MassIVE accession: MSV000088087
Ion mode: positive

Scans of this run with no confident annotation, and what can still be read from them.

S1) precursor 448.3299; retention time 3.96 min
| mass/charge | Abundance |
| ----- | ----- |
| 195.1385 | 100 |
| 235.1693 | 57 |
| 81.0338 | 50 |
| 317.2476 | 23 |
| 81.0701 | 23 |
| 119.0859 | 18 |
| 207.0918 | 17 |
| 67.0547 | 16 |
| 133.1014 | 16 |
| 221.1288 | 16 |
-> Small ions: 133.1014 C10H13+, 119.0859 C9H11+, 81.0701 C6H9+, 81.0338 C5H5O+, 67.0547 C5H7+.

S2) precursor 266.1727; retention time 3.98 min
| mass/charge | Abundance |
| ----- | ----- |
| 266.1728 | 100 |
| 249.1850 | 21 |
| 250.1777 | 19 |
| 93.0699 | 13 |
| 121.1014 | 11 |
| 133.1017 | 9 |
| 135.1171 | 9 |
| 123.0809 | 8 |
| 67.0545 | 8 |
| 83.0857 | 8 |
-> Ion C13H25NNaO3+, likely [M+Na]+ of C13H25NO3; structure open. This ion alone may not settle the call.
Annotated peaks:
- 67.0545 C5H7+
- 83.0857 C6H11+
- 93.0699 C7H9+
- 121.1014 C9H13+
- 123.0809 C8H11O+
- 133.1017 C10H13+
- 135.1171 C10H15+
- 266.1728 C13H25NNaO3+ (precursor)

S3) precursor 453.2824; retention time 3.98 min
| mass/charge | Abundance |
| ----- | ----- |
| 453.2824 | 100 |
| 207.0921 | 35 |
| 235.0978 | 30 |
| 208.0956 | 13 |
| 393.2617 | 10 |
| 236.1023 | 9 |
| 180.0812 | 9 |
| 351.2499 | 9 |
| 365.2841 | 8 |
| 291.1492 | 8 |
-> Ion formula probably C23H42NaO7+. A better scan would help confirm this.

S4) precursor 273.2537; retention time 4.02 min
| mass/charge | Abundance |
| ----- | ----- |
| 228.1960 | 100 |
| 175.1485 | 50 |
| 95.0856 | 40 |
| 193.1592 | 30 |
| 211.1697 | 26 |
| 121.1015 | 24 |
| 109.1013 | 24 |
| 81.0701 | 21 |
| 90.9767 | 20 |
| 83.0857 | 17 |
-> Formula candidates: C15H33N2O2+ 0.11. Losses from the precursor: C2H7N to 228.1960. Small ions: 109.1013 C8H13+, 95.0856 C7H11+, 83.0857 C6H11+, 81.0701 C6H9+.

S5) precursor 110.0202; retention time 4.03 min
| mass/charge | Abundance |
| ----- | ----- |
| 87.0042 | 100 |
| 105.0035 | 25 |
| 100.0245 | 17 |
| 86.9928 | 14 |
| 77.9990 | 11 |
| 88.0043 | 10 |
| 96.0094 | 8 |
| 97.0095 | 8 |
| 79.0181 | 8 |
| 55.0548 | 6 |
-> Probably not a sample metabolite as such: magnesium adduct ion, MgC2H4N3O+.

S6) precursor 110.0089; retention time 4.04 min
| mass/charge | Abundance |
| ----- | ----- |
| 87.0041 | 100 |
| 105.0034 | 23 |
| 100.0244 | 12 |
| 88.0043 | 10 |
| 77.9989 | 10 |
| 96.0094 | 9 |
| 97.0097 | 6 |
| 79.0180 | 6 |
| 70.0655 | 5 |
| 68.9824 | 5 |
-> Probably not a sample metabolite as such: magnesium adduct ion, MgC3H4NO2+.

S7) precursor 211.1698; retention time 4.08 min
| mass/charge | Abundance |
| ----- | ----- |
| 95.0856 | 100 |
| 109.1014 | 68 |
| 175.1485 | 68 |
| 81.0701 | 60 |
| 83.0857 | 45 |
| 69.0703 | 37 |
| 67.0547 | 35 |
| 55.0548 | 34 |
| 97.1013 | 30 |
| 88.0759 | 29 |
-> Losses from the precursor: 2 H2O to 175.1485. Small ions: 109.1014 C8H13+, 97.1013 C7H13+, 95.0856 C7H11+, 83.0857 C6H11+, 81.0701 C6H9+, 69.0703 C5H9+, 67.0547 C5H7+, 55.0548 C4H7+.

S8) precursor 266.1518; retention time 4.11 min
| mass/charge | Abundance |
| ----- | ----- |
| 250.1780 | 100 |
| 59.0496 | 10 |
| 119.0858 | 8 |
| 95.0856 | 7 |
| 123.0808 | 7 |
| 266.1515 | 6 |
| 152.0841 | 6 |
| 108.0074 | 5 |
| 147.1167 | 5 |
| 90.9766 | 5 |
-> The ion is C13H25KNO2+. This ion alone may not settle the call. Some main peaks are unassigned, so the spectrum may be mixed.

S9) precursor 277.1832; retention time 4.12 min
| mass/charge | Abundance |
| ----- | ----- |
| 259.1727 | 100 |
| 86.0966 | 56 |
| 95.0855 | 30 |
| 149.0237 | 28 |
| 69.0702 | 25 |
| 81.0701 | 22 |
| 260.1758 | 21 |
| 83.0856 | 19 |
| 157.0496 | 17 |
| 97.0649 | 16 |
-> Losses from the precursor: H2O to 259.1727. Small ions: 83.0856 C6H11+, 69.0702 C5H9+.

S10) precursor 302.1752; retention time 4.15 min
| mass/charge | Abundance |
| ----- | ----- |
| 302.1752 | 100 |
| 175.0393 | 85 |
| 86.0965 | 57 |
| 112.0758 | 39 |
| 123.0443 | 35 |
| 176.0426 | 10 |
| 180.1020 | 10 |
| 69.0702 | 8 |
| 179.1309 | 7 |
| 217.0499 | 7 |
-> Ion C18H24NO3+, likely [M+H]+ of C18H23NO3; structure open.
Annotated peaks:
- 69.0702 C5H9+
- 86.0965 C5H12N+
- 112.0758 C6H10NO+
- 123.0443 C7H7O2+
- 175.0393 C10H7O3+
- 180.1020 C10H14NO2+
- 302.1752 C18H24NO3+ (precursor)
Chance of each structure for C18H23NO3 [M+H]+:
- O=C(C=CC=CCCc1ccc(O)c(O)c1)N1CCCCC1 (in silico) 0.16
- none of these 0.84

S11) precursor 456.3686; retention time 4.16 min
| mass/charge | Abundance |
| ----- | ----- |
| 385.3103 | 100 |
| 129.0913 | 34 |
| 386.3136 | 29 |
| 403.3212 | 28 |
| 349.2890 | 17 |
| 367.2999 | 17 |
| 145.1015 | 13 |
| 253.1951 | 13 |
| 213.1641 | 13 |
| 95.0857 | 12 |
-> Tentatively CC(O)C(O)CCC(C)C1CCC2C3C(O)CC4CC(O)CCC4(C)C3CC(O)C12C or a related isomer (C26H46O5, [M+NH4]+). Likely class: Steroids and steroid derivatives.
Annotated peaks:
- 95.0857 C7H11+
- 129.0913 C7H13O2+
- 145.1015 C11H13+
- 213.1641 C16H21+
- 367.2999 C26H39O+
- 385.3103 C26H41O2+
- 403.3212 C26H43O3+
Chance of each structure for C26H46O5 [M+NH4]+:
- CC(O)C(O)CCC(C)C1CCC2C3C(O)CC4CC(O)CCC4(C)C3CC(O)C12C 0.22
- CC(CCC(O)CCO)C1CCC2C3C(O)CC4CC(O)CCC4(C)C3CC(O)C12C 0.13
- none of these 0.65

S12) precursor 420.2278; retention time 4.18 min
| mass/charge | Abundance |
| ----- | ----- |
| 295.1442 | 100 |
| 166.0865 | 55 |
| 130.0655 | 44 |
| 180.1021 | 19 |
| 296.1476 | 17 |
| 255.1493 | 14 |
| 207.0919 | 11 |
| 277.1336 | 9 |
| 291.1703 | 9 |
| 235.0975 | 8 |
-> Ion formula probably C25H30N3O3+.
Annotated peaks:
- 130.0655 C9H8N+
- 166.0865 C9H12NO2+
- 180.1021 C10H14NO2+
- 207.0919 C14H11N2+
- 255.1493 C16H19N2O+
- 277.1336 C18H17N2O+
- 291.1703 C16H23N2O3+
- 295.1442 C18H19N2O2+

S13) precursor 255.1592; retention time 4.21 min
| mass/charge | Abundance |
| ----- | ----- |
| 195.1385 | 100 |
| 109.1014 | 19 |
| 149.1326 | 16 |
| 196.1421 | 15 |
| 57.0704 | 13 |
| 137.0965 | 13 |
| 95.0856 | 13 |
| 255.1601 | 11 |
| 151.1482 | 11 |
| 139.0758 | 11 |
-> Ion C14H23O4+, likely [M+H]+ of C14H22O4; structure open.
Annotated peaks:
- 57.0704 C4H9+
- 95.0856 C7H11+
- 109.1014 C8H13+
- 137.0965 C9H13O+
- 139.0758 C8H11O2+
- 149.1326 C11H17+
- 151.1482 C11H19+
- 195.1385 C12H19O2+
- 255.1601 C14H23O4+ (precursor)

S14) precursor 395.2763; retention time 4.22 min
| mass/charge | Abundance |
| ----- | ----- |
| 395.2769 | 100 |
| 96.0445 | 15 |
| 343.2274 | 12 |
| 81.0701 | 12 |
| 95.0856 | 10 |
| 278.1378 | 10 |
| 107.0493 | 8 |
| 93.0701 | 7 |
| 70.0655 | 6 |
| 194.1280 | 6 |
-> Small ions: 107.0493 C7H7O+, 96.0445 C5H6NO+, 95.0856 C7H11+, 93.0701 C7H9+, 81.0701 C6H9+, 70.0655 C4H8N+.

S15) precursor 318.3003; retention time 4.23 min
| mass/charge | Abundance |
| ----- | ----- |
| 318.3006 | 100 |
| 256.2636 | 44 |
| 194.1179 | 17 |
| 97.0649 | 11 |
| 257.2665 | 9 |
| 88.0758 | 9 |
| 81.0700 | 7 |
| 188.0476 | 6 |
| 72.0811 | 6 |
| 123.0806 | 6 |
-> Ion formula probably C18H40NO3+.
Annotated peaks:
- 72.0811 C4H10N+
- 81.0700 C6H9+
- 88.0758 C4H10NO+
- 97.0649 C6H9O+
- 123.0806 C8H11O+
- 256.2636 C16H34NO+
- 318.3006 C18H40NO3+ (precursor)

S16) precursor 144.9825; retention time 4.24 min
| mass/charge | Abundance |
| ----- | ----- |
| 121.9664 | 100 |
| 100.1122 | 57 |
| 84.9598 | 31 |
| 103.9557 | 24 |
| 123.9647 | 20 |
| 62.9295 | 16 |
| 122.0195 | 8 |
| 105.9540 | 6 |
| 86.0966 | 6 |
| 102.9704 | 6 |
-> Likely inorganic or metal-containing ion. A better scan would help confirm this.

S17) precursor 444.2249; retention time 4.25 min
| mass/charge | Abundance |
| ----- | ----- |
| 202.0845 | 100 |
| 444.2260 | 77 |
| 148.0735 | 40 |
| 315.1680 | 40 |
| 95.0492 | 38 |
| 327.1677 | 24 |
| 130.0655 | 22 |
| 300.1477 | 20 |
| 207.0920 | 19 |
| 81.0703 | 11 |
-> Ion formula probably C25H31N3NaO3+. A better scan would help confirm this.
Annotated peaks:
- 81.0703 C6H9+
- 95.0492 C6H7O+
- 130.0655 C9H8N+
- 148.0735 C7H11NNaO+
- 202.0845 C10H13NNaO2+
- 207.0920 C14H11N2+
- 300.1477 C18H19N3Na+
- 315.1680 C16H24N2NaO3+
- 327.1677 C17H24N2NaO3+
- 444.2260 C25H31N3NaO3+ (precursor)

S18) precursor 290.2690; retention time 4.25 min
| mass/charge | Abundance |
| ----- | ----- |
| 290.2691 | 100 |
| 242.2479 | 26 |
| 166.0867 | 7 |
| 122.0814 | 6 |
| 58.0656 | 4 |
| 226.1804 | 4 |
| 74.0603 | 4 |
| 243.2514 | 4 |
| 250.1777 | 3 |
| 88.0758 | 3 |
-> Ion C16H36NO3+, likely [M+H]+ of C16H35NO3; structure open. Likely class: Organonitrogen compounds.
Annotated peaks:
- 58.0656 C3H8N+
- 74.0603 C3H8NO+
- 88.0758 C4H10NO+
- 122.0814 C4H12NO3+
- 242.2479 C15H32NO+
- 290.2691 C16H36NO3+ (precursor)
Chance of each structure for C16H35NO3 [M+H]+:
- N,N-bis(2-hydroxyethyl)dodecan-1-amine oxide, CCCCCCCCCCCC[N+]([O-])(CCO)CCO 0.49
- none of these 0.51

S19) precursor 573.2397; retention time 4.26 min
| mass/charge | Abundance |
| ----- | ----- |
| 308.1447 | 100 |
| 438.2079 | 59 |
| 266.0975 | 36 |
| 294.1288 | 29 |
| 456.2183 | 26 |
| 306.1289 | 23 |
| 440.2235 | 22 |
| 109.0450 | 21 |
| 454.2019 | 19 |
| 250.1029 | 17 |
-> Ion C33H34FN2O6+, likely [M+H]+ of C33H33FN2O6; structure open.
Annotated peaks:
- 109.0450 C7H6F+
- 250.1029 C17H13FN+

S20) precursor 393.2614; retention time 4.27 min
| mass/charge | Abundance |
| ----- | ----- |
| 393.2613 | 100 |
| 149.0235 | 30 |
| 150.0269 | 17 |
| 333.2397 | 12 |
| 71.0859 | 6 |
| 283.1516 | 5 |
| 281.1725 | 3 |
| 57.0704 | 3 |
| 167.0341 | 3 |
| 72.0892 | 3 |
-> Ion C21H38NaO5+, likely [M+Na]+ of C21H38O5; structure open.

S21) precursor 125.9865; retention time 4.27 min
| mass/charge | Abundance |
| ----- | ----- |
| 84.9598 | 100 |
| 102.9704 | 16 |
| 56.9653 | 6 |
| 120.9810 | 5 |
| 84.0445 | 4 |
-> Probably not a sample metabolite as such: calcium adduct ion, CaC3H4NO2+.

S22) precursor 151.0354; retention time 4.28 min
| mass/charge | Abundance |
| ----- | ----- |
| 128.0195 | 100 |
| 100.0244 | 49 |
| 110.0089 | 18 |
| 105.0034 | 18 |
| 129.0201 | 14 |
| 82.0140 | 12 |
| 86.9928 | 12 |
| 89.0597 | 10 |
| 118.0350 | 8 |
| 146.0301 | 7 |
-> Probably not a sample metabolite as such: magnesium adduct ion, MgC5H7N2O2+.

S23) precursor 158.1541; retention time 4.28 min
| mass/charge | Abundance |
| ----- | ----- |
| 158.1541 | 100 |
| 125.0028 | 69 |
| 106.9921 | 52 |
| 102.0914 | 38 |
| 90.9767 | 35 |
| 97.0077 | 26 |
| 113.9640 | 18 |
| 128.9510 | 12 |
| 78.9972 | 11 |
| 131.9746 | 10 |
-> The ion is C9H20NO+. Some main peaks are unassigned, so the spectrum may be mixed.

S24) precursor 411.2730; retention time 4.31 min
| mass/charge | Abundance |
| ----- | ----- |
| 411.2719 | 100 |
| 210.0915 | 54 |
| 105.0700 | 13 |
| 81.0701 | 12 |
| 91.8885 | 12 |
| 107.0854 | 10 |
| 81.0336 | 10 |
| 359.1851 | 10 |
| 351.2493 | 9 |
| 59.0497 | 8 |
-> Small ions: 107.0854 C8H11+, 105.0700 C8H9+, 81.0701 C6H9+, 81.0336 C5H5O+, 59.0497 C3H7O+.

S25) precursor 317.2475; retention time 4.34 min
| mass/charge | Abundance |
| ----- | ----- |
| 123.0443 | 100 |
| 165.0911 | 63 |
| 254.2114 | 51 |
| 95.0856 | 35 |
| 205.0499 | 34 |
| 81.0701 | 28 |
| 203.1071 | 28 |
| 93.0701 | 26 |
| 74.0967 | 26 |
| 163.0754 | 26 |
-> Ion C21H33O2+, likely [M+H]+ of C21H32O2; structure open.
Annotated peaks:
- 81.0701 C6H9+
- 93.0701 C7H9+
- 95.0856 C7H11+
- 123.0443 C7H7O2+
- 163.0754 C10H11O2+
- 165.0911 C10H13O2+
- 203.1071 C13H15O2+
Chance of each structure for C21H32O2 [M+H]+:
- 5-{8(Z),11(Z)-pentadecadienyl}resorcinol, CCCC=CCC=CCCCCCCCc1cc(O)cc(O)c1 0.20
- urushiol III, CCCC=CCC=CCCCCCCCc1cccc(O)c1O 0.11
- none of these 0.69

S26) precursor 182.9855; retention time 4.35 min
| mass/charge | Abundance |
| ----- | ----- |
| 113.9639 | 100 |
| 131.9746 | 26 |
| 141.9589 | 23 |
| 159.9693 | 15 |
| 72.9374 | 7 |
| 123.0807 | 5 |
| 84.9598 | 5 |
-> Likely inorganic or metal-containing ion.

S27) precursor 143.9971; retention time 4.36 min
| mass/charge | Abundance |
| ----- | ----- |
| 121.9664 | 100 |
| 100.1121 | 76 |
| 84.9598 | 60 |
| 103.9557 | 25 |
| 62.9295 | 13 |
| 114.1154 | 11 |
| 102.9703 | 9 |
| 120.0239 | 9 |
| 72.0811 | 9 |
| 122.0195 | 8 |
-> No confident match or formula.

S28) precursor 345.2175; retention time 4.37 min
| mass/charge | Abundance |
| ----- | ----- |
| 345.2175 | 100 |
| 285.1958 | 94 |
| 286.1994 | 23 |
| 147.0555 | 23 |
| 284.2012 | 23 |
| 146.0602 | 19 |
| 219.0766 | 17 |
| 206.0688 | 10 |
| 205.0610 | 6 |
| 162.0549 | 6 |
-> Ion C20H29N2O3+, likely [M+H]+ of C20H28N2O3; structure open.
Annotated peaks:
- 146.0602 C9H8NO+
- 147.0555 C8H7N2O+
- 162.0549 C9H8NO2+
- 205.0610 C10H9N2O3+
- 206.0688 C10H10N2O3+•
- 219.0766 C11H11N2O3+
- 284.2012 C19H26NO+
- 285.1958 C18H25N2O+
- 345.2175 C20H29N2O3+ (precursor)

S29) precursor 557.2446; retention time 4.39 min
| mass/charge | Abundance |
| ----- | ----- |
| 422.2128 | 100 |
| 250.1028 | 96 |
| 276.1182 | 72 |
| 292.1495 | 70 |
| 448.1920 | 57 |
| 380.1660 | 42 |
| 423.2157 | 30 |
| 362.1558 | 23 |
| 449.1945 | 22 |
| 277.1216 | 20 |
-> Tentatively O-Hydroxyatorvastatin lactone, CC(C)c1c(C(=O)Nc2ccccc2O)c(-c2ccccc2)c(-c2ccc(F)cc2)n1CCC1CC(O)CC(=O)O1 or a related isomer (C33H33FN2O5, [M+H]+).
Annotated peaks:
- 250.1028 C17H13FN+
- 276.1182 C19H15FN+
- 292.1495 C20H19FN+
Chance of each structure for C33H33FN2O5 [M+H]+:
- O-Hydroxyatorvastatin lactone, CC(C)c1c(C(=O)Nc2ccccc2O)c(-c2ccccc2)c(-c2ccc(F)cc2)n1CCC1CC(O)CC(=O)O1 0.14
- P-Hydroxyatorvastatin lactone, CC(C)c1c(C(=O)Nc2ccc(O)cc2)c(-c2ccccc2)c(-c2ccc(F)cc2)n1CCC1CC(O)CC(=O)O1 0.09
- none of these 0.77

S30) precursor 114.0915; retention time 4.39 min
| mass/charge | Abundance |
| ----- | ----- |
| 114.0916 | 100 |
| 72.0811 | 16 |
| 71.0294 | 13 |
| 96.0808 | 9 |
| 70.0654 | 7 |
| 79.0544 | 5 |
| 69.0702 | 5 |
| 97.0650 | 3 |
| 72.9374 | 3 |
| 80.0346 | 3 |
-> Ion C6H12NO+, likely [M+H]+ of C6H11NO; structure open.
Annotated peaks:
- 69.0702 C5H9+
- 70.0654 C4H8N+
- 72.0811 C4H10N+
- 79.0544 C6H7+
- 96.0808 C6H10N+
- 97.0650 C6H9O+
- 114.0916 C6H12NO+ (precursor)
Chance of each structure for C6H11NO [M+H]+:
- 3-iminohexan-2-one, CCCC(=N)C(C)=O 0.08
- 2-Acetylpyrrolidine, CC(=O)C1CCCN1 0.05
- 5-iminohexan-2-one, CC(=N)CCC(C)=O 0.03
- none of these 0.84

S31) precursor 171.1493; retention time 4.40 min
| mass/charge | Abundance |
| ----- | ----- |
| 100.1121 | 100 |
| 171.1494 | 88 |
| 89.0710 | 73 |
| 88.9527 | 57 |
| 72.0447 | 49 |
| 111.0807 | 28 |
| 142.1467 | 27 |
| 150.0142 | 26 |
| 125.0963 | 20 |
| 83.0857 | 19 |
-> Ion C9H19N2O+, likely [M+H]+ of C9H18N2O; structure open.
Annotated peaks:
- 72.0447 C3H6NO+
- 83.0857 C6H11+
- 89.0710 C3H9N2O+
- 100.1121 C6H14N+
- 111.0807 C7H11O+
- 125.0963 C8H13O+
- 171.1494 C9H19N2O+ (precursor)

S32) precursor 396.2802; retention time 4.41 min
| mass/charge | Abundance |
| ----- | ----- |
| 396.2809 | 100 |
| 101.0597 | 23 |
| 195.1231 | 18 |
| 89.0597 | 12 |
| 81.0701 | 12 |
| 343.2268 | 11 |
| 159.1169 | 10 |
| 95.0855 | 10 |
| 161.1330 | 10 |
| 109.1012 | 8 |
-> Small ions: 161.1330 C12H17+, 159.1169 C12H15+, 109.1012 C8H13+, 101.0597 C5H9O2+, 95.0855 C7H11+, 89.0597 C4H9O2+, 81.0701 C6H9+.

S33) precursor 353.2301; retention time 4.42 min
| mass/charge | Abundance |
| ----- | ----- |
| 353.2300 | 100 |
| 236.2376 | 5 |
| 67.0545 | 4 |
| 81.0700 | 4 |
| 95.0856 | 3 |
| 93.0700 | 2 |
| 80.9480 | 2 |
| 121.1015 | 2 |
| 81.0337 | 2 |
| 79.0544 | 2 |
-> Ion formula probably C18H34NaO5+. A better scan would help confirm this.
Annotated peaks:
- 67.0545 C5H7+
- 79.0544 C6H7+
- 81.0337 C5H5O+
- 81.0700 C6H9+
- 93.0700 C7H9+
- 95.0856 C7H11+
- 121.1015 C9H13+
- 353.2300 C18H34NaO5+ (precursor)

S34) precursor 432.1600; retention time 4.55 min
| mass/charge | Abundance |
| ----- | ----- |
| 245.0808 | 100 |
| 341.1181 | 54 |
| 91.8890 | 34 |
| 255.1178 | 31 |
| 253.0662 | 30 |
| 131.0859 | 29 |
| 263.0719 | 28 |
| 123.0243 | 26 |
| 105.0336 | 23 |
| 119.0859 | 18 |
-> Ion C26H23FNO4+, likely [M+H]+ of C26H22FNO4; structure open.
Annotated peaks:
- 105.0336 C7H5O+
- 123.0243 C7H4FO+
- 131.0859 C10H11+
- 245.0808 C14H13O4+
- 253.0662 C16H10FO2+
- 263.0719 C14H12FO4+
